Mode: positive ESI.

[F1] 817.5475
163.1105; 0.05 <C11H15O+> / 219.1725; 0.10 / 576.2682; 0.14 <C32H38N3O7+> / 632.3333; 0.25 <C36H46N3O7+> / 688.3981; 0.59 <C40H54N3O7+> / 744.4572; 0.16 <C44H62N3O7+> / 800.5197; 0.03 <C48H70N3O7+> / 817.5460; 1.00 <C48H73N4O7+ precursor>
Assignment: Ion formula probably C48H73N4O7+. This scan alone may not settle the call. (p = 0.70). RT 308 s.

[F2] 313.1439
91.0538; 0.68 <C7H7+> / 149.0221; 1.00 <C8H5O3+> / 170.1074; 0.05 / 205.0864; 0.28 <C12H13O3+> / 239.0665; 0.05 / 296.2010; 0.05 / 313.1422; 0.63 <C19H21O4+ precursor>
Assignment: [M+H]+ of C19H20O4; probably Benzyl butyl phthalate, CCCCOC(=O)c1ccccc1C(=O)OCc1ccccc1 or a near isomer. Likely class: Benzene and substituted derivatives. (p = 0.72). RT 321 s.
Ranked candidates for C19H20O4 [M+H]+: 0.72 Benzyl butyl phthalate, CCCCOC(=O)c1ccccc1C(=O)OCc1ccccc1; 0.28 none of these

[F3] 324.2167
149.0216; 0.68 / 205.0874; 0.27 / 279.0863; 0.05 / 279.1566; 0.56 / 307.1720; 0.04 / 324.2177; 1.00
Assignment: Ion formula probably C18H30NO4+. This scan alone may not settle the call. RT 332 s.

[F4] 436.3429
149.0217; 0.42 / 167.0353; 0.09 / 261.0463; 0.03 / 261.1451; 0.07 / 279.1598; 0.10 <C16H23O4+> / 377.1310; 0.04 / 391.2812; 0.53 <C24H39O4+> / 419.3154; 0.02 <C26H43O4+> / 436.3419; 1.00 <C26H46NO4+ precursor>
Assignment: Tentatively Diisononyl phthalate, CC(C)CCCCCCOC(=O)c1ccccc1C(=O)OCCCCCCC(C)C or a related isomer (C26H42O4, [M+NH4]+). Likely class: Benzene and substituted derivatives. This scan alone may not settle the call. (p = 0.68). RT 332 s.
Ranked candidates for C26H42O4 [M+NH4]+: 0.68 Diisononyl phthalate, CC(C)CCCCCCOC(=O)c1ccccc1C(=O)OCCCCCCC(C)C; 0.05 Bis(3,5,5-trimethylhexyl) phthalate, CC(CCOC(=O)c1ccccc1C(=O)OCCC(C)CC(C)(C)C)CC(C)(C)C; 0.03 Dinonyl phthalate, CCCCCCCCCOC(=O)c1ccccc1C(=O)OCCCCCCCCC; 0.24 none of these

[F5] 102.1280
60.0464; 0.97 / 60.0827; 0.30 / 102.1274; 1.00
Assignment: Ion formula probably C6H16N+. RT 334 s.

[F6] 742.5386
184.0739; 0.06 <C5H15NO4P+> / 279.1551; 0.04 / 341.3103; 0.03 / 352.3510; 0.04 / 447.3419; 0.09 / 599.5038; 0.33 <C39H67O4+> / 627.5319; 0.15 / 683.4920; 0.05 / 725.5001; 0.03 / 742.5402; 1.00 <C41H77NO8P+ precursor>
Assignment: Ion formula probably C41H77NO8P+. This scan alone may not settle the call. (p = 0.70). RT 336 s.

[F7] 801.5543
203.1427; 0.07 <C14H19O+> / 219.1742; 1.00 <C15H23O+> / 220.1452; 0.07 / 728.4637; 0.14 <C44H62N3O6+> / 784.5254; 0.46 <C48H70N3O6+> / 798.9969; 0.04 / 801.5524; 0.57 <C48H73N4O6+ precursor>
Assignment: [M+NH4]+ of C48H69N3O6; best candidate, uncertain: Irganox 3114, CC(C)(C)c1cc(Cn2c(=O)n(Cc3cc(C(C)(C)C)c(O)c(C(C)(C)C)c3)c(=O)n(Cc3cc(C(C)(C)C)c(O)c(C(C)(C)C)c3)c2=O)cc(C(C)(C)C)c1O. Likely class: Benzene and substituted derivatives. (p = 0.66). RT 340 s.
Ranked candidates for C48H69N3O6 [M+NH4]+: 0.66 Irganox 3114, CC(C)(C)c1cc(Cn2c(=O)n(Cc3cc(C(C)(C)C)c(O)c(C(C)(C)C)c3)c(=O)n(Cc3cc(C(C)(C)C)c(O)c(C(C)(C)C)c3)c2=O)cc(C(C)(C)C)c1O; 0.34 none of these

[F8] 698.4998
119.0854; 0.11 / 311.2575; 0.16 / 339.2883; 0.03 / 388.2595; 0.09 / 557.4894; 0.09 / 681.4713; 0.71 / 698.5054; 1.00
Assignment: Losses from the precursor: NH3 to 681.4713. Fragments with one fitting formula: 119.0854 C9H11+. RT 373 s.

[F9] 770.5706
184.0730; 0.13 <C5H15NO4P+> / 311.2571; 0.02 <C19H35O3+> / 337.2750; 0.02 / 573.4889; 0.04 <C37H65O4+> / 581.5441; 0.05 / 591.4965; 0.02 <C37H67O5+> / 627.5329; 0.41 <C41H71O4+> / 711.4354; 0.05 / 753.5441; 0.06 <C43H78O8P+> / 770.5671; 1.00 <C43H81NO8P+ precursor>
Assignment: Ion formula probably C43H81NO8P+. RT 375 s.

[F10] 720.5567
184.0733; 0.28 <C5H15NO4P+> / 285.2430; 0.26 <C17H33O3+> / 313.2746; 0.30 <C19H37O3+> / 523.4724; 0.57 <C33H63O4+> / 541.4835; 0.17 <C33H65O5+> / 703.5370; 0.03 / 720.5551; 1.00 <C39H79NO8P+ precursor>
Assignment: Ion formula probably C39H79NO8P+. This scan alone may not settle the call. (p = 0.85). RT 390 s.

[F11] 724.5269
266.2839; 0.02 <C18H36N+> / 269.2251; 0.02 <C20H29+> / 279.2653; 0.02 / 361.2739; 0.38 <C23H37O3+> / 364.2612; 0.24 / 484.2829; 0.04 <C25H43NO6P+> / 583.5092; 0.13 <C39H67O3+> / 706.5165; 0.03 <C41H73NO6P+> / 724.5279; 1.00 <C41H75NO7P+ precursor>
Assignment: A weak lead: PE O-36:5, C41H74NO7P, [M+H]+. (p = 0.59). RT 407 s.

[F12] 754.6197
262.2529; 0.26 <C18H32N+> / 556.5446; 0.14 <C38H70NO+> / 574.5552; 0.45 <C38H72NO2+> / 592.5668; 0.07 <C38H74NO3+> / 736.6086; 1.00 <C44H82NO7+> / 754.6174; 0.46 <C44H84NO8+ precursor>
Assignment: A weak lead: HexCer 38:2;O2, C44H83NO8, [M+H]+. (p = 0.65). RT 418 s.

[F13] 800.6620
184.0732; 0.12 <C9H12O4+•> / 602.5855; 0.05 <C40H76NO2+> / 620.5975; 0.58 <C40H78NO3+> / 638.6088; 1.00 <C40H80NO4+> / 782.6440; 0.07 <C46H88NO8+> / 800.6656; 0.88 <C46H90NO9+ precursor>
Assignment: Likely the lipid HexCer 40:1;O3 (C46H89NO9, [M+H]+). (p = 0.88). RT 453 s.

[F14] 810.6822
264.2683; 0.09 <C18H34N+> / 265.2713; 0.03 / 612.6057; 0.05 <C42H78NO+> / 628.6056; 0.02 <C42H78NO2+> / 629.6060; 0.03 <C39H81O5+> / 630.6140; 0.37 <C42H80NO2+> / 632.6271; 0.02 / 648.6286; 0.30 <C42H82NO3+> / 792.6705; 0.35 <C48H90NO7+> / 810.6739; 1.00 <C48H92NO8+ precursor>
Assignment: A weak lead: HexCer 42:2;O2, C48H91NO8, [M+H]+. (p = 0.53). RT 466 s.

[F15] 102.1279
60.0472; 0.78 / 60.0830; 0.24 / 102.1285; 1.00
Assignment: Ion formula probably C6H16N+. RT 512 s.

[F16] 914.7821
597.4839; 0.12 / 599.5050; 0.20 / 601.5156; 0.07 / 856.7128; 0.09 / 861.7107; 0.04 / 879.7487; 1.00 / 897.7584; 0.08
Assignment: Ion formula C57H104NO7+; adduct and structure open. RT 544 s.

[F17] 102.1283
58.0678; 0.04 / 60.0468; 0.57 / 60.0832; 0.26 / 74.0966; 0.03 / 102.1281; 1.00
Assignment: Ion formula probably C6H16N+. RT 545 s.

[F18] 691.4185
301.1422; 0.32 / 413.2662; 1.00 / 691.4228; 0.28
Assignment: Ion formula probably C40H60NaO8+. (p = 0.59). RT 561 s.

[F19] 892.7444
575.5031; 0.50 <C37H67O4+> / 577.5179; 0.68 <C37H69O4+> / 592.5033; 0.48 <C37H68O5+•> / 593.5085; 0.68 / 603.5345; 0.68 <C39H71O4+> / 618.5193; 0.53 / 619.5214; 1.00 / 833.6080; 0.43 / 857.7556; 0.86 / 875.7571; 0.73
Assignment: Ion formula probably C57H98NO6+. This scan alone may not settle the call. (p = 0.57). RT 575 s.

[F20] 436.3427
149.0239; 0.46 <C8H5O3+> / 167.0269; 0.04 / 261.1467; 0.07 / 279.1579; 0.18 <C16H23O4+> / 377.1254; 0.12 / 391.2813; 0.54 <C24H39O4+> / 395.1159; 0.05 / 419.3068; 0.03 / 436.3404; 1.00 <C26H46NO4+ precursor>
Assignment: Likely formula C26H42O4 ([M+NH4]+, ion C26H46NO4+). Likely class: Benzene and substituted derivatives. (p = 0.84). RT 577 s.

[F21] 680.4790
495.2664; 0.15 <C30H40O4P+> / 551.3285; 0.16 <C34H48O4P+> / 607.3872; 0.23 <C38H56O4P+> / 663.4515; 1.00 <C42H64O4P+> / 680.4808; 0.13 <C42H67NO4P+ precursor>
Assignment: [M+NH4]+ of C42H63O4P; best candidate, uncertain: Tris(2,4-di-tert-butylphenyl)phosphate, CC(C)(C)c1ccc(OP(=O)(Oc2ccc(C(C)(C)C)cc2C(C)(C)C)Oc2ccc(C(C)(C)C)cc2C(C)(C)C)c(C(C)(C)C)c1. Likely class: Organic phosphoric acids and derivatives. (p = 0.61). RT 591 s.
Ranked candidates for C42H63O4P [M+NH4]+: 0.61 Tris(2,4-di-tert-butylphenyl)phosphate, CC(C)(C)c1ccc(OP(=O)(Oc2ccc(C(C)(C)C)cc2C(C)(C)C)Oc2ccc(C(C)(C)C)cc2C(C)(C)C)c(C(C)(C)C)c1; 0.04 tris(3,5-ditert-butylphenyl) phosphate, CC(C)(C)c1cc(OP(=O)(Oc2cc(C(C)(C)C)cc(C(C)(C)C)c2)Oc2cc(C(C)(C)C)cc(C(C)(C)C)c2)cc(C(C)(C)C)c1; 0.35 none of these

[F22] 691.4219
301.1404; 0.31 <C16H22NaO4+> / 413.2641; 1.00 <C24H38NaO4+> / 691.4194; 0.31 <C40H60NaO8+ precursor>
Assignment: Ion formula probably C40H60NaO8+. This scan alone may not settle the call. (p = 0.84). RT 657 s.

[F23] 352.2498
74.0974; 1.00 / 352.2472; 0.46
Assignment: Ion formula probably C20H34NO4+. This scan alone may not settle the call. RT 669 s.

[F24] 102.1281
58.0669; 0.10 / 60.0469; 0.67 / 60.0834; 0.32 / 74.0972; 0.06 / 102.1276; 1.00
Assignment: Ion formula probably C6H16N+. RT 681 s.

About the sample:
Organism or sample type: Mus musculus
Strain: C57BL/6
Treatment: high-fat diet plus streptozotocin
Time: 16 weeks of age
Material: sciatic nerve
Study: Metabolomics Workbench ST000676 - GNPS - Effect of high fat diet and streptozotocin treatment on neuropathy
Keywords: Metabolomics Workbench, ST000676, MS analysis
